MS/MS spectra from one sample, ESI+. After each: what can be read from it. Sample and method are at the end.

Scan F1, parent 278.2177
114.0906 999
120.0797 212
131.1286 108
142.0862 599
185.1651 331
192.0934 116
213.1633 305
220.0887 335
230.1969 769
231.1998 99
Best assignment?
Formula candidates: C11H28N5O3+ 0.09. Low-mass fragments fit 131.1286 C5H15N4+. RT 255 s.

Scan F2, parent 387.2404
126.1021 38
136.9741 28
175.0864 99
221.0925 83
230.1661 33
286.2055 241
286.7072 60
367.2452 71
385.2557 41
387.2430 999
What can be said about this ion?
Formula candidates: C18H35N4O3S+ 0.11. RT 227 s.

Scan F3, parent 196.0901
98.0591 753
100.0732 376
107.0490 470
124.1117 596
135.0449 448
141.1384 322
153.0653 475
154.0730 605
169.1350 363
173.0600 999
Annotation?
No confident match or formula. RT 237 s.

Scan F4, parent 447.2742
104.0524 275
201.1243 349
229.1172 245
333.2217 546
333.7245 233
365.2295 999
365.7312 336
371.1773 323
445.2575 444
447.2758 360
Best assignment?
Not annotated. RT 251 s.

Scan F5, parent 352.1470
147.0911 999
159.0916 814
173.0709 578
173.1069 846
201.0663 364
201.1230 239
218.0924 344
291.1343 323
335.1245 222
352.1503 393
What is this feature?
Tentatively Cc1cc2nc(C(N)=O)c(=O)n(CC(O)C(O)C(O)CO)c2cc1C (C16H21N3O6, [M+H]+). RT 244 s.
Peak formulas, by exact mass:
  352.1503 = C16H22N3O6+ (precursor)
  335.1245 = C16H19N2O6+ (NH3 lost)
  291.1343 = C15H19N2O4+ (CH3NO2 lost)
  218.0924 = C11H12N3O2+
  201.1230 = C9H17N2O3+
  201.0663 = C11H9N2O2+
  173.1069 = C11H13N2+
  173.0709 = C10H9N2O+
  159.0916 = C10H11N2+
  147.0911 = C9H11N2+
Chance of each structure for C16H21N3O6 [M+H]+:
  Cc1cc2nc(C(N)=O)c(=O)n(CC(O)C(O)C(O)CO)c2cc1C: 0.59
  Cc1ccc2nc(C(N)=O)c(=O)n(CC(O)C(O)C(O)CO)c2c1C: 0.08
  other: 0.33

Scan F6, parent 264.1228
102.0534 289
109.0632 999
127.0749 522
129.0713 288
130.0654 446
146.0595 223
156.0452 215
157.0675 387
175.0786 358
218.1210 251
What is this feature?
Formula candidates: C11H22NO4S+ 0.23. Low-mass fragments fit 102.0534 C4H8NO2+. RT 246 s.

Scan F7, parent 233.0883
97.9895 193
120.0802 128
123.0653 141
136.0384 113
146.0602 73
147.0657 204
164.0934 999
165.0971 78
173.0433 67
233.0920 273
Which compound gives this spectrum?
Formula candidates: C12H13N2O3+ 0.09. RT 239 s.

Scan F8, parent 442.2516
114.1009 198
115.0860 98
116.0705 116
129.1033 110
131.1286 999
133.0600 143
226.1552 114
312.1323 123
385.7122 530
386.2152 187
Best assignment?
Low-mass fragments fit 131.1286 C5H15N4+, 129.1033 C6H13N2O+, 116.0705 C5H10NO2+, 115.0860 C5H11N2O+. RT 242 s.

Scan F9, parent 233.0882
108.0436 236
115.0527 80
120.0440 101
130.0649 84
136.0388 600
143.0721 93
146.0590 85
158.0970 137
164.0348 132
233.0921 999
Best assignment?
Formula candidates: C12H13N2O3+ 0.51. If right, neutral C12H12N2O3, [M+H]+. Assuming C12H13N2O3+: fragments: 164.0348 C8H6NO3+, 158.0970 C11H12N+, 146.0590 C9H8NO+, 136.0388 C7H6NO2+, 130.0649 C9H8N+, 120.0440 C7H6NO+, 115.0527 C9H7+, 108.0436 C6H6NO+. RT 228 s.

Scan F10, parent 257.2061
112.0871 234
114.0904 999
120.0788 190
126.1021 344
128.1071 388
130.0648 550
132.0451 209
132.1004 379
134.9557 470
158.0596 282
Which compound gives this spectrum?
No confident match or formula. RT 238 s.

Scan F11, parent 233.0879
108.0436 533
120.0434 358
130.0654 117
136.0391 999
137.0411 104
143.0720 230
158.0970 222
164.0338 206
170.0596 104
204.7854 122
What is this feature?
Formula candidates: C12H13N2O3+ 0.50. RT 226 s.

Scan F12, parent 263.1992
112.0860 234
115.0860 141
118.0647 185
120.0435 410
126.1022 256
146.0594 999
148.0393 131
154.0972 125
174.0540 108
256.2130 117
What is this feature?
Unknown. RT 264 s.

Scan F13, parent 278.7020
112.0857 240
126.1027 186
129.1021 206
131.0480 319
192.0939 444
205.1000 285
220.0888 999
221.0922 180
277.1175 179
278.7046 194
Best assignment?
Unknown. RT 268 s.

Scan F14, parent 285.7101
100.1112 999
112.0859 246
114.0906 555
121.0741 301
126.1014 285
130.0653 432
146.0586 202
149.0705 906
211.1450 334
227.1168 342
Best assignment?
No confident match or formula. RT 263 s.

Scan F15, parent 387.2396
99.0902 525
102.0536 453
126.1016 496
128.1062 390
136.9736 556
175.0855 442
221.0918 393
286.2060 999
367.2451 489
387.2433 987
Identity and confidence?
Low-mass fragments fit 102.0536 C4H8NO2+, 99.0902 C5H11N2+. RT 224 s.

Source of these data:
Organism or sample type: Photorhabdus or Xenorhabdus
Mass spectrometer: impact
Preparation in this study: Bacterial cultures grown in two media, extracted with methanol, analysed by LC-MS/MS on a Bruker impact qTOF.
Material: bacterial culture extract
Method: Bruker impact qTOF LC-MS/MS
Extract: methanol
Data set: PhotoXeno Thai screen
Tags: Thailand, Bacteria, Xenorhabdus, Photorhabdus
